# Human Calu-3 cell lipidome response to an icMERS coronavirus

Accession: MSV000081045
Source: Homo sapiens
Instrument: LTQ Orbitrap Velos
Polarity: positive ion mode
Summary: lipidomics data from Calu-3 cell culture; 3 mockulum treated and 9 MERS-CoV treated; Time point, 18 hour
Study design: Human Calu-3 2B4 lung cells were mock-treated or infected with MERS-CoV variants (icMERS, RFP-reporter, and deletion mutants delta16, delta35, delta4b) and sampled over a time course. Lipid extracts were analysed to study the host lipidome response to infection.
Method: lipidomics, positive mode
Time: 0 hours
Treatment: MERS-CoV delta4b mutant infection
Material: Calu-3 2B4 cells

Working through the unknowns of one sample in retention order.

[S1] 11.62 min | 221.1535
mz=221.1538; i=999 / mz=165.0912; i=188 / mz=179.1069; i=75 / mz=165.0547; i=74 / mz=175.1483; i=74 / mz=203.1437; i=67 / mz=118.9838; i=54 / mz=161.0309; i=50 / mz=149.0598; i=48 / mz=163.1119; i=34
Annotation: Likely formula C14H20O2 ([M+H]+, ion C14H21O2+). (p = 0.73).
Peaks:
- 149.0598 = C9H9O2+
- 163.1119 = C11H15O+
- 165.0912 = C10H13O2+
- 175.1483 = C13H19+
- 179.1069 = C11H15O2+
- 203.1437 = C14H19O+
- 221.1538 = C14H21O2+ (precursor)

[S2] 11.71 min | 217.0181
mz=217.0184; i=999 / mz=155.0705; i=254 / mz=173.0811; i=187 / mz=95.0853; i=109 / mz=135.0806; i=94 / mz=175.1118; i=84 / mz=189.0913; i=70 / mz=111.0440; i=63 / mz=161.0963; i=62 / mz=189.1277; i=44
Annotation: Unassigned.

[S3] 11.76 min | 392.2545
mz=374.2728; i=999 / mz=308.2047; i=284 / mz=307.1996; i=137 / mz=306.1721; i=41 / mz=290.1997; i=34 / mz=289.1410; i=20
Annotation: The ion is C21H34N3O4+. A better scan would help confirm this. Much of the strong signal is not assigned to this ion.

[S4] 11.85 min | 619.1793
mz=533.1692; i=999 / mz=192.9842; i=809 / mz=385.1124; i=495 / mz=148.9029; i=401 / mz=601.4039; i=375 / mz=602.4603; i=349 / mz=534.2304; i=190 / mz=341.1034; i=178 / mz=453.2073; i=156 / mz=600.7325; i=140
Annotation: Ion formula probably C33H31O12+. Another ion of the same compound would help confirm this.

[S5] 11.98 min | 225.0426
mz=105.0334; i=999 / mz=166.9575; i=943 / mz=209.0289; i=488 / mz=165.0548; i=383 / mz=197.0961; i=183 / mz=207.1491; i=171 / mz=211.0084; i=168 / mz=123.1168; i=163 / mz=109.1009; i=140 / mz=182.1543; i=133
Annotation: Unknown.

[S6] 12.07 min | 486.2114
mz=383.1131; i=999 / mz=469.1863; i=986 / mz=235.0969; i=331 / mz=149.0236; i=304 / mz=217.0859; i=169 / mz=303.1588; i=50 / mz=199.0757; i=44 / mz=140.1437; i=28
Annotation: Likely formula C26H28O8 ([M+NH4]+, ion C26H32NO8+). (p = 0.79).
Peaks:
- 149.0236 = C8H5O3+
- 199.0757 = C13H11O2+
- 217.0859 = C13H13O3+
- 235.0969 = C13H15O4+
- 303.1588 = C18H23O4+
- 383.1131 = C21H19O7+
- 469.1863 = C26H29O8+
Structure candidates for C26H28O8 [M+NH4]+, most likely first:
- CC1(C)COC(=O)c2ccc(cc2)C(=O)OCC(C)(C)COC(=O)c2ccc(cc2)C(=O)OC1 0.23
- CC1(C)COC(=O)c2cccc(c2)C(=O)OCC(C)(C)COC(=O)c2cccc(c2)C(=O)OC1 0.20
- CC1(C)COC(=O)c2ccccc2C(=O)OCC(C)(C)COC(=O)c2ccccc2C(=O)OC1 0.17
- O=C1OCCCCCOC(=O)c2ccc(cc2)C(=O)OCCCCCOC(=O)c2ccc1cc2 0.04
- not listed 0.36

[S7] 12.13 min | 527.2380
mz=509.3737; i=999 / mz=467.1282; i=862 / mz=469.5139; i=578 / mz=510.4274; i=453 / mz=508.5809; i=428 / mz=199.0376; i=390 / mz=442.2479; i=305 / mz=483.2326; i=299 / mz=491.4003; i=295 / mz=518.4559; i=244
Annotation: Ion formula probably C28H35N2O8+. Another ion of the same compound would help confirm this. Much of the strong signal is not assigned to this ion.

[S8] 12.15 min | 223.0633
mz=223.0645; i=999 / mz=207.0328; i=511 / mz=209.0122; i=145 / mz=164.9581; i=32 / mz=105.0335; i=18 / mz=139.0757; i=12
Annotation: Reads as siloxane background ion. (p = 0.95)

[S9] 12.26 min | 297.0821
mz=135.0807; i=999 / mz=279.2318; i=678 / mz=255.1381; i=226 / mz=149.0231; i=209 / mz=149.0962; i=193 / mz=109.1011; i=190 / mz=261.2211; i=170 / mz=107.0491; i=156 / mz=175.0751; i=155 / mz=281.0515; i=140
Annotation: Not annotated.

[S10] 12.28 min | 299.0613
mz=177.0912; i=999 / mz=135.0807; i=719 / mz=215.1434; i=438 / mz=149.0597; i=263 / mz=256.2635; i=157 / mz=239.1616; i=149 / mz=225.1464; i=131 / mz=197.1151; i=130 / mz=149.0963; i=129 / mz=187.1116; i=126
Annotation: Unassigned.

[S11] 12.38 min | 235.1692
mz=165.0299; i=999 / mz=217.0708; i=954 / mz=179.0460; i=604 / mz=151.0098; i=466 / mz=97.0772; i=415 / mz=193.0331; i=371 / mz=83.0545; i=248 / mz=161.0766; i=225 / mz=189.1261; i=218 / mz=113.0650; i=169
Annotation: Ion formula probably C15H23O2+. A better scan would help confirm this. Much of the strong signal is not assigned to this ion.

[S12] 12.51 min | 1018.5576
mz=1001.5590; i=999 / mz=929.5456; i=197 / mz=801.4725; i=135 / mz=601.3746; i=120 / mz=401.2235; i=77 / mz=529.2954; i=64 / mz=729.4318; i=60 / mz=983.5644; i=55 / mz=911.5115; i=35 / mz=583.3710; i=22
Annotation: Ion formula probably C50H84NO20+. A better scan would help confirm this. (p = 0.87).
Peaks:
- 601.3746 = C35H53O8+
- 929.5456 = C48H81O17+
- 1001.5590 = C50H83NO19+•

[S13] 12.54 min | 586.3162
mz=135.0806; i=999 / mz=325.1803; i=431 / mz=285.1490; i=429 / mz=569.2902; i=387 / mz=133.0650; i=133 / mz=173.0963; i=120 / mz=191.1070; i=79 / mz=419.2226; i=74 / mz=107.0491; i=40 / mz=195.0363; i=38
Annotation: Tentatively CC(C)(c1ccc(O)cc1)c1ccc(OCC(O)COc2ccc(C(C)(C)c3ccc(OCC4CO4)cc3)cc2)cc1 or a related isomer (C36H40O6, [M+NH4]+). Class: Benzene and substituted derivatives. (p = 0.50).
Peaks:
- 107.0491 = C7H7O+
- 133.0650 = C9H9O+
- 135.0806 = C9H11O+
- 173.0963 = C12H13O+
- 191.1070 = C12H15O2+
- 285.1490 = C18H21O3+
- 325.1803 = C21H25O3+
- 419.2226 = C27H31O4+
- 569.2902 = C36H41O6+
Structure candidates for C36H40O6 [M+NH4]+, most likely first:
- CC(C)(c1ccc(O)cc1)c1ccc(OCC(O)COc2ccc(C(C)(C)c3ccc(OCC4CO4)cc3)cc2)cc1 0.39
- CC1(C)c2ccc(cc2)OCC(O)COc2ccc(cc2)C(C)(C)c2ccc(cc2)OCC(O)COc2ccc1cc2 0.32
- not listed 0.29

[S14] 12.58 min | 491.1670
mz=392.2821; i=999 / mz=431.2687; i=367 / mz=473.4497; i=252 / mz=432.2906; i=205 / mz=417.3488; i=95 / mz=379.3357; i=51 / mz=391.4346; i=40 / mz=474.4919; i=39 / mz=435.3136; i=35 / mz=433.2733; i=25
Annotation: Ion formula probably C26H28NaO8+. Another ion of the same compound would help confirm this. Much of the strong signal is not assigned to this ion.

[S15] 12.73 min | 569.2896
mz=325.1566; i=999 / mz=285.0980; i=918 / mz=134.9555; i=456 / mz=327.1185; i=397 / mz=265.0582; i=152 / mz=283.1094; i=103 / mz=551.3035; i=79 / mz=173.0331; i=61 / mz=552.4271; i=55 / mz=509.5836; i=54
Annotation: Ion formula probably C36H41O6+. A better scan would help confirm this. Much of the strong signal is not assigned to this ion.
